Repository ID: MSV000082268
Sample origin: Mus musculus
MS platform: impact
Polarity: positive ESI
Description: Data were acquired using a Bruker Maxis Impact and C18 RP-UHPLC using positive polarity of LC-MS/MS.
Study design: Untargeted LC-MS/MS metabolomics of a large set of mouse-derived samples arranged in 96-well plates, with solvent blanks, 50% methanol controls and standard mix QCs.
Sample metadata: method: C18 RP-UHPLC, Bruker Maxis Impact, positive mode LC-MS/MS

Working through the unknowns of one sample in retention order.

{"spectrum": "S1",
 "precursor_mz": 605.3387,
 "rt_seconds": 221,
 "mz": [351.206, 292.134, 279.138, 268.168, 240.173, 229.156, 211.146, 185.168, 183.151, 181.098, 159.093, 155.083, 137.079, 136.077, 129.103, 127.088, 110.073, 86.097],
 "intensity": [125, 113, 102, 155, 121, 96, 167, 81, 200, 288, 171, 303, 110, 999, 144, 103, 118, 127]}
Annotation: Fragments with one fitting formula: 86.097 C5H12N+.

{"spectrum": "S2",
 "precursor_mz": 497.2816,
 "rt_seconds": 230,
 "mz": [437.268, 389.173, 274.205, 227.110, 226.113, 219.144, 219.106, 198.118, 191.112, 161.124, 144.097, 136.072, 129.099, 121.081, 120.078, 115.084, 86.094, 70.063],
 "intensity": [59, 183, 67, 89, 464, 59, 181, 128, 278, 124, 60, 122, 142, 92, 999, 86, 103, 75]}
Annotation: Fragments with one fitting formula: 115.084 C5H11N2O+, 86.094 C5H12N+, 70.063 C4H8N+.

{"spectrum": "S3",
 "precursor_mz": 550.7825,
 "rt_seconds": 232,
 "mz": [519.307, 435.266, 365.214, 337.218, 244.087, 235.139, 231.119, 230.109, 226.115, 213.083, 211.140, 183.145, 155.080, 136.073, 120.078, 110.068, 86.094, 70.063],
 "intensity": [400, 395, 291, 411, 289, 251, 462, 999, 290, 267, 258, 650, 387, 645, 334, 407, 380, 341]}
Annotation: Fragments with one fitting formula: 86.094 C5H12N+, 70.063 C4H8N+. Possible markers: 86.094 (leucine or isoleucine immonium), 70.063 (proline immonium).

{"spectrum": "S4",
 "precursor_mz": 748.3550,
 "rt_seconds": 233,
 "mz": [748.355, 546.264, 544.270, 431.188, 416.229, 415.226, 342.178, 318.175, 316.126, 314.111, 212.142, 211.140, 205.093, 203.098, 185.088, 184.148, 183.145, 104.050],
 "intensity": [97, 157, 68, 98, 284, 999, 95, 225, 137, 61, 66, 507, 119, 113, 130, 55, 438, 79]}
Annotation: Likely formula C35H53N7O9S ([M+H]+, ion C35H54N7O9S+). A better scan would help confirm this. (p = 0.74).
Structure candidates for C35H53N7O9S [M+H]+, most likely first: CSCCC(NC(=O)C(NC(=O)C(N)C(C)O)C(C)O)C(=O)N1CCCC1C(=O)NC(CC(C)C)C(=O)NC(Cc1c[nH]c2ccccc12)C(=O)O 40%; CCC(C)C(NC(=O)C1CCCN1C(=O)C(CCSC)NC(=O)C(NC(=O)C(N)C(C)O)C(C)O)C(=O)NC(Cc1c[nH]c2ccccc12)C(=O)O (in silico) 4%; other 56%

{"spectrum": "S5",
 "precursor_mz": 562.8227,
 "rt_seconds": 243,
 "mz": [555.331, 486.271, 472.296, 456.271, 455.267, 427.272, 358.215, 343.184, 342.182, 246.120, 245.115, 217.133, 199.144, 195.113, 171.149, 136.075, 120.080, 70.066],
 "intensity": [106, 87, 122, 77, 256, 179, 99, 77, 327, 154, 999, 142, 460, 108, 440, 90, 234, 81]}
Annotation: Fragments with one fitting formula: 70.066 C4H8N+.

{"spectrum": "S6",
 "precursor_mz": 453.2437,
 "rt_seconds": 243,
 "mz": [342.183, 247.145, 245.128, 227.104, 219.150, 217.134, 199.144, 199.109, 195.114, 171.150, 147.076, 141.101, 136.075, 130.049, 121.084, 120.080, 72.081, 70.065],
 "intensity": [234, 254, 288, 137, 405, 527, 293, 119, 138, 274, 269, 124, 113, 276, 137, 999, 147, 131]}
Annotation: Likely formula C23H34N4O4 ([M+Na]+, ion C23H34N4NaO4+). Another ion of the same compound would help confirm this. (p = 0.78).
Annotated peaks: 70.065 C4H8N+; 72.081 C4H10N+; 130.049 C5H8NO3+; 136.075 C8H10NO+; 141.101 C7H13N2O+; 219.150 C13H19N2O+

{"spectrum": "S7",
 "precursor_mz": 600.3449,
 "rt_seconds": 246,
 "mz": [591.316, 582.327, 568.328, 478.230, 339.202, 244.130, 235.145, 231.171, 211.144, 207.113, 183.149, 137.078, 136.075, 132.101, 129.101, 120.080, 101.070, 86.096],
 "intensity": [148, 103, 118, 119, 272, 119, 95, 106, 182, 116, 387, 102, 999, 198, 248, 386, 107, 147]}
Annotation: Fragments with one fitting formula: 101.070 C4H9N2O+, 86.096 C5H12N+.

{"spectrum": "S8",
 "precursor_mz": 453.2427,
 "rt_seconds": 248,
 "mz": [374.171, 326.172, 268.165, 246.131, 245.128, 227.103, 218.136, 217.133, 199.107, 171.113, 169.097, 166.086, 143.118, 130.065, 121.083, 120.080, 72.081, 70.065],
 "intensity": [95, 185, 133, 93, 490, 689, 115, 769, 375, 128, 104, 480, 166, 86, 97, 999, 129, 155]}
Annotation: Fragments with one fitting formula: 72.081 C4H10N+, 70.065 C4H8N+. Possible markers: 70.065 (proline immonium).

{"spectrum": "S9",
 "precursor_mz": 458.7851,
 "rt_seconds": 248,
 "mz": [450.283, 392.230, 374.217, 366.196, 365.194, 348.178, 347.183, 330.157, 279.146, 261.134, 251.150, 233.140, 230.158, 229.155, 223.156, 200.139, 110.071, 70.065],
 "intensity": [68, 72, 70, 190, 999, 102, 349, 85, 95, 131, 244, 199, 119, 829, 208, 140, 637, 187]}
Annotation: Fragments with one fitting formula: 70.065 C4H8N+. Possible markers: 70.065 (proline immonium).

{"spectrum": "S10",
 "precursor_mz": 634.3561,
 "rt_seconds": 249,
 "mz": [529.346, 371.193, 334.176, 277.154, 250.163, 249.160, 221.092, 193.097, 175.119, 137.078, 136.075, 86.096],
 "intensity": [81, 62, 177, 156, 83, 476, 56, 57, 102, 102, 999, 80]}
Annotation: Fragments with one fitting formula: 86.096 C5H12N+. Ranked ion formulas (unconfirmed): C34H52NO10+ (96% of fragment height).

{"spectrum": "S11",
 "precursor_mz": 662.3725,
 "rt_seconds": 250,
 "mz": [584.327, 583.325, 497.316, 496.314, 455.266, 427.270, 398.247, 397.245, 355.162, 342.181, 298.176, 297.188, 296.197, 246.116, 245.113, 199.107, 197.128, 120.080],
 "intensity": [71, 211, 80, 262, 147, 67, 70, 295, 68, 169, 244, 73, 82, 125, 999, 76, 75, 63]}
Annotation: Unknown.

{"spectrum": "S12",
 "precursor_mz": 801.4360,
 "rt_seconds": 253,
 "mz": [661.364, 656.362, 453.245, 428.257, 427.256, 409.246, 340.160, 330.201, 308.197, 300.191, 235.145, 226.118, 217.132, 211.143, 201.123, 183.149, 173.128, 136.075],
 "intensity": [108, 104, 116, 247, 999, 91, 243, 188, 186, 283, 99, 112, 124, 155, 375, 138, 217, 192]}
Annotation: Unknown.

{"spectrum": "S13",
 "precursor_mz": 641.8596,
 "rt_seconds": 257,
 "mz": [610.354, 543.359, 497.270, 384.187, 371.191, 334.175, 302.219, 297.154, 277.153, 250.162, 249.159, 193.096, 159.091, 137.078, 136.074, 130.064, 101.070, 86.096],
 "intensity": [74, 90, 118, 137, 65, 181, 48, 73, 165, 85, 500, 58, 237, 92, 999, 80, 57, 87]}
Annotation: Fragments with one fitting formula: 101.070 C4H9N2O+, 86.096 C5H12N+.

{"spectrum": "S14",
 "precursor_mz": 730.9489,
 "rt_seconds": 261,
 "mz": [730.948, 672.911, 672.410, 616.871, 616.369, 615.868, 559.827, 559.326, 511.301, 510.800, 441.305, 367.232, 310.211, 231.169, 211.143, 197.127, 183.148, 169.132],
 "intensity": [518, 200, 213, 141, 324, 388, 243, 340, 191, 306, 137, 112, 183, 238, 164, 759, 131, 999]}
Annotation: Unknown.

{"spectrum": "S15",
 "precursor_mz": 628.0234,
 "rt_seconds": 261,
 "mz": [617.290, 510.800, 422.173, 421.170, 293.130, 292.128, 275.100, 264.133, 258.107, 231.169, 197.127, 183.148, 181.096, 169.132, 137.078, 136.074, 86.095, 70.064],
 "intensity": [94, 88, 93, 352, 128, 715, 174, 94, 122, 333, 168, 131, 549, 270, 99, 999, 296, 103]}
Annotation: Fragments with one fitting formula: 86.095 C5H12N+, 70.064 C4H8N+. Possible markers: 86.095 (leucine or isoleucine immonium).
